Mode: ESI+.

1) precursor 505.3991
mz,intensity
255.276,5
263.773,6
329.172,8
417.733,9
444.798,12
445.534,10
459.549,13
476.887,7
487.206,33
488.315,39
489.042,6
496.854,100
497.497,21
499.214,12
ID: Ion formula probably C30H53N2O4+. A better scan would help confirm this. Some main peaks are unassigned, so the spectrum may be mixed. It comes off at 964 s.

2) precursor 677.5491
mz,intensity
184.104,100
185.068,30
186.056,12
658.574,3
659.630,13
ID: Ion formula probably C37H76N2O6P+. The selected precursor is its M+2 isotope peak. It comes off at 958 s.

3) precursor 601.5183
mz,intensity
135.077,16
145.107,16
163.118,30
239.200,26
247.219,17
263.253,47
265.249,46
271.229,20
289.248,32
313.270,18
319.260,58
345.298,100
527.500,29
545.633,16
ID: Ion formula C39H69O4+; adduct and structure open. A better scan would help confirm this. It comes off at 959 s.

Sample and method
Mass spectrometer: LTQ Velos ETD
Run type: pooled QC
Method: LC-MS/MS lipidomics positive mode
Dataset: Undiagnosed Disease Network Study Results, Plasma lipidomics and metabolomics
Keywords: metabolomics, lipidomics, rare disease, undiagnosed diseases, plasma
